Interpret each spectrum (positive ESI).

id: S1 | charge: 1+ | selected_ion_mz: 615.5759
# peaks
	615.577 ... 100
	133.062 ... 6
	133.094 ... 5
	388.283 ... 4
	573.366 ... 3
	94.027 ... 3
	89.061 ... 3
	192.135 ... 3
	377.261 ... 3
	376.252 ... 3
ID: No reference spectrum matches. No formula scored well. Small ions: 89.061 C4H9O2+. tR 305 s.

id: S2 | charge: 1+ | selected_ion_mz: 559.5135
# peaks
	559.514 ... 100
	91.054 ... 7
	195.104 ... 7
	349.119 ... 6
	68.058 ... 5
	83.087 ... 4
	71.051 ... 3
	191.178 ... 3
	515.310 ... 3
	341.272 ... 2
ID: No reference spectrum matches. No formula scored well. Small ions: 83.087 C6H11+, 71.051 C4H7O+. tR 305 s.

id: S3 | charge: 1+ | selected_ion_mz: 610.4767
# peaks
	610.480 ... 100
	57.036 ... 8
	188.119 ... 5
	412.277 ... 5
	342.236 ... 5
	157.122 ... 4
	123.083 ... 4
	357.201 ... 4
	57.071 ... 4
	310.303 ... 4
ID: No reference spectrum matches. No formula scored well. Small ions: 57.071 C4H9+. tR 306 s.

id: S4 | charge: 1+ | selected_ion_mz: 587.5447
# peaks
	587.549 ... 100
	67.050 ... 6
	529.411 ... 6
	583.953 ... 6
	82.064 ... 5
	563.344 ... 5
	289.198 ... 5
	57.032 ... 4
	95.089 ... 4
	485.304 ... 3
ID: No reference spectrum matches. No formula scored well. Small ions: 57.032 C3H5O+. tR 309 s.

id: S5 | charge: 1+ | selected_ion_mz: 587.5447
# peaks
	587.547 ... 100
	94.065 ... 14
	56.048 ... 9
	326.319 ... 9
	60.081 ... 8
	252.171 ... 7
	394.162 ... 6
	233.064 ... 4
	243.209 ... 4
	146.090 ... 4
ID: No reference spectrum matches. No formula scored well. Small ions: 60.081 C3H10N+, 56.048 C3H6N+. tR 312 s.

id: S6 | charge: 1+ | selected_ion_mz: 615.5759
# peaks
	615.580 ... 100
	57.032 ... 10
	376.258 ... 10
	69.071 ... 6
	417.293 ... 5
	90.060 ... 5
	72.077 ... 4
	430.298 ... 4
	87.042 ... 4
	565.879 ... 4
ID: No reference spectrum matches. No formula scored well. Small ions: 87.042 C4H7O2+, 69.071 C5H9+, 57.032 C3H5O+. tR 314 s.

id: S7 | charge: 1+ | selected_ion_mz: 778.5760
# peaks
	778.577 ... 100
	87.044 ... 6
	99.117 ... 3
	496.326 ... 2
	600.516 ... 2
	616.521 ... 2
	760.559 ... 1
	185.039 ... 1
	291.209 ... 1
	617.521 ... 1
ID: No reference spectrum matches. No formula scored well. Mass differences fit C6H10O5 to 616.521. Small ions: 99.117 C7H15+, 87.044 C4H7O2+. tR 315 s.

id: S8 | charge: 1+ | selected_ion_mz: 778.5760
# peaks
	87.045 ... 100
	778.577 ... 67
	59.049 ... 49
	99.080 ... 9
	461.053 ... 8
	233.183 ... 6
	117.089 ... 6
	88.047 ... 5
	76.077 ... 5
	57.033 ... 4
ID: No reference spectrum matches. No formula scored well. Small ions: 87.045 C4H7O2+, 59.049 C3H7O+. tR 316 s.

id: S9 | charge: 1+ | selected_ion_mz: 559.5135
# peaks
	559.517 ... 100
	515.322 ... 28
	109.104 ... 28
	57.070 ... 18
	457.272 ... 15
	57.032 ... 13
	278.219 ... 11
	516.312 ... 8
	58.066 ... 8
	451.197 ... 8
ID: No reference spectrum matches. No formula scored well. Small ions: 58.066 C3H8N+, 57.070 C4H9+, 57.032 C3H5O+. tR 320 s.

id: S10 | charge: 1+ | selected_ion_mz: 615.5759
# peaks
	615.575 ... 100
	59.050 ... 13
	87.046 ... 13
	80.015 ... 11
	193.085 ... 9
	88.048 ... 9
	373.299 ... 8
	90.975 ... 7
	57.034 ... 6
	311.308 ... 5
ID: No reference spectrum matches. No formula scored well. Small ions: 80.015 C4H2NO+, 59.050 C3H7O+, 57.034 C3H5O+. tR 320 s.

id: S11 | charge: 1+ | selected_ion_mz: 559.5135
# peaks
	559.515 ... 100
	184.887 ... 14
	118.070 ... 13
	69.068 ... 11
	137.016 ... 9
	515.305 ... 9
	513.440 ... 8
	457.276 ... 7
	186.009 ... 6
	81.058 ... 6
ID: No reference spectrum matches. No formula scored well. Small ions: 69.068 C5H9+. tR 321 s.

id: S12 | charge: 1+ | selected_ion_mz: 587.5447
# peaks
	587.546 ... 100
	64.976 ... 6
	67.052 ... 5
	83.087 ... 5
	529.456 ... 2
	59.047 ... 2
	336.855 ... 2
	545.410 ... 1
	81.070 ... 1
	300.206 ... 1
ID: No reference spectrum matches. No formula scored well. Small ions: 83.087 C6H11+, 81.070 C6H9+, 59.047 C3H7O+. tR 322 s.

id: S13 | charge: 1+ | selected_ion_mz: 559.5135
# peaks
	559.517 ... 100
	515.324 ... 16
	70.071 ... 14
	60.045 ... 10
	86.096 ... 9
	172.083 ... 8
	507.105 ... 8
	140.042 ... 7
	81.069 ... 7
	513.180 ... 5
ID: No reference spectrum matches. No formula scored well. Small ions: 86.096 C5H12N+, 60.045 C2H6NO+. tR 322 s.

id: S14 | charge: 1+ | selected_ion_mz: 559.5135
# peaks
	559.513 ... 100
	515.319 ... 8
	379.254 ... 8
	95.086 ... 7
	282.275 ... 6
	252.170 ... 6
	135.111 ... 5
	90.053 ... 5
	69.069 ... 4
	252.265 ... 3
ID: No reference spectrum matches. No formula scored well. Small ions: 95.086 C7H11+, 90.053 C3H8NO2+, 69.069 C5H9+. tR 323 s.

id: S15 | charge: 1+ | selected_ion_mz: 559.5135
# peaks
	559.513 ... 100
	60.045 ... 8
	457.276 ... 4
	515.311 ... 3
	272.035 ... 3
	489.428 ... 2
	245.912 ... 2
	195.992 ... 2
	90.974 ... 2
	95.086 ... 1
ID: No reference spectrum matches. No formula scored well. Small ions: 95.086 C7H11+, 60.045 C2H6NO+. tR 324 s.

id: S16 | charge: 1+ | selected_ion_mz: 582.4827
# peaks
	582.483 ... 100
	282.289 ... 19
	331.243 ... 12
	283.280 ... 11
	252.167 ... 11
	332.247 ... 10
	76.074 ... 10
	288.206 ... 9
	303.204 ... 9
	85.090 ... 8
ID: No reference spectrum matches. No formula scored well. Small ions: 76.074 C3H10NO+. tR 326 s.

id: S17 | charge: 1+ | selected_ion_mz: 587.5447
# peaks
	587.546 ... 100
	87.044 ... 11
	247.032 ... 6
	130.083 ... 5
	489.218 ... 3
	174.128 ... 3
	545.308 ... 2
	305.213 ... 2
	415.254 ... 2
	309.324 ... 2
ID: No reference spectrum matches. No formula scored well. Small ions: 87.044 C4H7O2+. tR 327 s.

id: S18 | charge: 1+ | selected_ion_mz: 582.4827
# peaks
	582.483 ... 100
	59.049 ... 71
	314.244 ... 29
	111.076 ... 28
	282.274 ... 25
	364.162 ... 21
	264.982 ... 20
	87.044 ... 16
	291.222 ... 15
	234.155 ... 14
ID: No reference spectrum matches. No formula scored well. Small ions: 87.044 C4H7O2+, 59.049 C3H7O+. tR 327 s.

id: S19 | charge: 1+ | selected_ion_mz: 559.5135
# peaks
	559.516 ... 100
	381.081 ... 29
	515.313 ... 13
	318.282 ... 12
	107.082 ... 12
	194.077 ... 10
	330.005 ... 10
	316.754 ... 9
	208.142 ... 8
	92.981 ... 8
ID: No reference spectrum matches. No formula scored well. tR 329 s.

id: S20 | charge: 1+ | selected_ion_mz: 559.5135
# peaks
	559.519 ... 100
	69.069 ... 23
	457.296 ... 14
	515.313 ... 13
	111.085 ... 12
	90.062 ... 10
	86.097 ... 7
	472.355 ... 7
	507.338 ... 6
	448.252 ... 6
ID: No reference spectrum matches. No formula scored well. Small ions: 86.097 C5H12N+, 69.069 C5H9+. tR 330 s.

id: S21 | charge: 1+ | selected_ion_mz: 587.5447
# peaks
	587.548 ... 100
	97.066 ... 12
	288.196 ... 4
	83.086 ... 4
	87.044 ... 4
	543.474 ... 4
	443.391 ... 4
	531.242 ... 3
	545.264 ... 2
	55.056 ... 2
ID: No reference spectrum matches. Tentative formulas, best first: C38H71N2O2+ 0.12. Small ions: 87.044 C4H7O2+, 83.086 C6H11+. tR 333 s.

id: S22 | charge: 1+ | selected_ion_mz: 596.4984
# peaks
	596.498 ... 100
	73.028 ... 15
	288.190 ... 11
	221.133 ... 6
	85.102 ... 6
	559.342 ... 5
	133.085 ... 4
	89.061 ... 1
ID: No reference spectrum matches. No formula scored well. Small ions: 89.061 C4H9O2+, 85.102 C6H13+, 73.028 C3H5O2+. tR 334 s.

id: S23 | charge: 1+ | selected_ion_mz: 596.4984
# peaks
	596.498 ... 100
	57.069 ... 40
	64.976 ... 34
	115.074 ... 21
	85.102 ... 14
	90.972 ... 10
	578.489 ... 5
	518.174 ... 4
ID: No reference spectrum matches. No formula scored well. Mass differences fit H2O to 578.489. Small ions: 85.102 C6H13+, 57.069 C4H9+. tR 334 s.

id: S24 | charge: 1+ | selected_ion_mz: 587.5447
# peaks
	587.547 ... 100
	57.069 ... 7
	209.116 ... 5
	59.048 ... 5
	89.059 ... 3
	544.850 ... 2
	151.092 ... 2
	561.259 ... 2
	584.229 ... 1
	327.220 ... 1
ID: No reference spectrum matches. No formula scored well. Small ions: 89.059 C4H9O2+, 59.048 C3H7O+, 57.069 C4H9+. tR 335 s.

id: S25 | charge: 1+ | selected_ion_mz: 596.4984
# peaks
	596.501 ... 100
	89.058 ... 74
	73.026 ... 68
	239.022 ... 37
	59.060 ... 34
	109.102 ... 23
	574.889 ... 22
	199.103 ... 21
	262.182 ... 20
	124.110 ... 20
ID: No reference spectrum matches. No formula scored well. Small ions: 109.102 C8H13+, 89.058 C4H9O2+, 73.026 C3H5O2+, 59.060 C2H7N2+. tR 335 s.

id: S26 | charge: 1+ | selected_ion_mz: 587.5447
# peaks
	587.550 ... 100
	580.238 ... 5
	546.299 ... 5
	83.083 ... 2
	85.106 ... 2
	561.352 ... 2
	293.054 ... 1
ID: Best ion formula, uncertain: C36H72N2NaO2+. Another ion of the same compound would help confirm this. tR 337 s.

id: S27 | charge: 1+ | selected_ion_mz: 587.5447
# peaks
	587.550 ... 100 = C36H72N2NaO2+ precursor
	59.049 ... 11 = C3H7O+
	288.250 ... 10
	81.031 ... 6
	346.186 ... 4
	57.037 ... 4
	141.048 ... 4
	496.152 ... 4
	87.046 ... 3
	485.320 ... 2
ID: Likely formula C36H72N2O2 ([M+Na]+, ion C36H72N2NaO2+). Another ion of the same compound would help confirm this. Confidence 0.70. tR 338 s.

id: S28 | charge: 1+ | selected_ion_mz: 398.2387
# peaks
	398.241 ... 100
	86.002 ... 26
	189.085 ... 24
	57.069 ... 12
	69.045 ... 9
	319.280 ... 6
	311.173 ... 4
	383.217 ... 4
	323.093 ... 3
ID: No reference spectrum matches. No formula scored well. Small ions: 69.045 C3H5N2+, 57.069 C4H9+. tR 338 s.

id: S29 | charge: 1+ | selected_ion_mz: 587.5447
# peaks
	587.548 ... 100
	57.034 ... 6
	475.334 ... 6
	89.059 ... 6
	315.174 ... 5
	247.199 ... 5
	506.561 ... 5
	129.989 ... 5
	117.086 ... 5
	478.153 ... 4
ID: Best ion formula, uncertain: C36H72N2NaO2+. Another ion of the same compound would help confirm this. tR 339 s.

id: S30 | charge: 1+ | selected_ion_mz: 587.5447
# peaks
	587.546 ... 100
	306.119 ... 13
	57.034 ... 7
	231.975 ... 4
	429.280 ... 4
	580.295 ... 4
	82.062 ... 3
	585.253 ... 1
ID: Best ion formula, uncertain: C36H72N2NaO2+. Another ion of the same compound would help confirm this. tR 340 s.

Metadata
Organisms in the study include: Scopulariopsis sp, Beauveria sp.
Mass spectrometer: 6545 Quadrupole Time-of-Flight
This injection: material: fungal culture extract; strain: CMB-F112; extract: ethyl acetate
Data set: FISH LIBRARY Lipodepsipeptides
